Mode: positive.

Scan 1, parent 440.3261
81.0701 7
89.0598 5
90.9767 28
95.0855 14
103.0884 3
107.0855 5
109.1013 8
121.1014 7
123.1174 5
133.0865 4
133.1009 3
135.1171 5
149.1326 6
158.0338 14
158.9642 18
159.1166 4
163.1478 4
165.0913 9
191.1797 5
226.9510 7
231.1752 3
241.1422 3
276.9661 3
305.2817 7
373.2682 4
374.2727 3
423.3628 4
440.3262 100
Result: Small ions: 165.0913 C10H13O2+, 159.1166 C12H15+, 149.1326 C11H17+, 135.1171 C10H15+, 133.1009 C10H13+, 133.0865 C6H13O3+, 123.1174 C9H15+, 121.1014 C9H13+, 109.1013 C8H13+, 107.0855 C8H11+, 95.0855 C7H11+, 89.0598 C4H9O2+, 81.0701 C6H9+. Formula: undetermined. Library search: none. Retention time: 417 s.

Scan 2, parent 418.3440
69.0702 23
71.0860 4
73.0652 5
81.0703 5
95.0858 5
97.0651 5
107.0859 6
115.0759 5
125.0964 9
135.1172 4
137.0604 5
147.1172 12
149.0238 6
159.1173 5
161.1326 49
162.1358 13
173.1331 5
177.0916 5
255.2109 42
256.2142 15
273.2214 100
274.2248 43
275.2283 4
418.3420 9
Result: Small ions: 173.1331 C13H17+, 161.1326 C12H17+, 147.1172 C11H15+, 125.0964 C8H13O+, 115.0759 C6H11O2+, 107.0859 C8H11+, 95.0858 C7H11+, 69.0702 C5H9+. Formula: undetermined. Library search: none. Retention time: 417 s.

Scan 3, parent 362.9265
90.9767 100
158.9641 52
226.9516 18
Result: Likely salt cluster ion: C5H5O10Na6+. Estimated probability 0.94. Retention time: 422 s.

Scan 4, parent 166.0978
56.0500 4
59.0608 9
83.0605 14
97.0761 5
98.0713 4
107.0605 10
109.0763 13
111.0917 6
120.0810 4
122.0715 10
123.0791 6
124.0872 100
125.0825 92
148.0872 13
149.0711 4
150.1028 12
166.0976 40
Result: Ion C8H12N3O+, likely [M+H]+ of C8H11N3O; structure open. Estimated probability 0.87. Retention time: 422 s.
Candidates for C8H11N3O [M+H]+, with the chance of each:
  N-(2,5-dimethylpyrimidin-4-yl)acetamide, CC(=O)Nc1nc(C)ncc1C (in silico): 0.09
  CC(=O)Nc1cnc(C)nc1C (in silico): 0.04
  CC(=O)Nc1nc(C)cnc1C (in silico): 0.04
  something else: 0.83
Fragment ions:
  56.0500 C3H6N+
  59.0608 C2H7N2+
  83.0605 C4H7N2+ loss of C4H5NO
  97.0761 C5H9N2+ loss of C3H3NO
  98.0713 C4H8N3+ loss of C4H4O
  107.0605 C6H7N2+ loss of C2H5NO
  109.0763 C6H9N2+ loss of C2H3NO
  111.0917 C6H11N2+ loss of C2HNO
  122.0715 C6H8N3+ loss of C2H4O
  124.0872 C6H10N3+ loss of C2H2O
  148.0872 C8H10N3+ loss of H2O
  149.0711 C8H9N2O+ loss of NH3
  166.0976 C8H12N3O+ precursor

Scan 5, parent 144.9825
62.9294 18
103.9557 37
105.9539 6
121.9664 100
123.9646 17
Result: Likely inorganic or metal-containing ion. Estimated probability 0.80. Retention time: 417 s.

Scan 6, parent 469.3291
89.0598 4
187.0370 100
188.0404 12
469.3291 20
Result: Best ion formula, uncertain: C28H46NaO4+. Another ion of the same compound would help confirm this. Estimated probability 0.60. Retention time: 417 s.
Fragment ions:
  187.0370 C9H8NaO3+
  469.3291 C28H46NaO4+ precursor

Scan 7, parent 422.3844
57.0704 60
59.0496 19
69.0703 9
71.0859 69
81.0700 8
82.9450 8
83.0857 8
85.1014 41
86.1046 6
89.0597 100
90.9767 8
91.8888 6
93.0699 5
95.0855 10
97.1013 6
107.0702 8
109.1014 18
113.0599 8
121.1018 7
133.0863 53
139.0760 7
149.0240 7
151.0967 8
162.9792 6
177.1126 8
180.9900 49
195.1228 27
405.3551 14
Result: [M+NH4]+ of C23H48O5; a weak lead is 2-[2-[2-(2-pentadecoxyethoxy)ethoxy]ethoxy]ethanol, CCCCCCCCCCCCCCCOCCOCCOCCOCCO or something close to it. Class: Organooxygen compounds. Estimated probability 0.52. Retention time: 422 s.
Candidates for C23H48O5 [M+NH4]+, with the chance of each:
  2-[2-[2-(2-pentadecoxyethoxy)ethoxy]ethoxy]ethanol, CCCCCCCCCCCCCCCOCCOCCOCCOCCO: 0.38
  something else: 0.62
Fragment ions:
  57.0704 C4H9+
  59.0496 C3H7O+
  69.0703 C5H9+
  71.0859 C5H11+
  81.0700 C6H9+
  83.0857 C6H11+
  85.1014 C6H13+
  93.0699 C7H9+
  95.0855 C7H11+
  97.1013 C7H13+
  107.0702 C4H11O3+
  109.1014 C8H13+
  113.0599 C6H9O2+
  121.1018 C9H13+
  139.0760 C8H11O2+
  151.0967 C6H15O4+
  195.1228 C8H19O5+

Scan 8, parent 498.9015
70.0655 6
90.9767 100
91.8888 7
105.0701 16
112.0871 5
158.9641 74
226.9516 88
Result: Likely salt cluster ion: C7H3O10F6Na6+. Estimated probability 0.96. Retention time: 415 s.

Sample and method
Source: Homo sapiens
Instrument: Q Exactive
Study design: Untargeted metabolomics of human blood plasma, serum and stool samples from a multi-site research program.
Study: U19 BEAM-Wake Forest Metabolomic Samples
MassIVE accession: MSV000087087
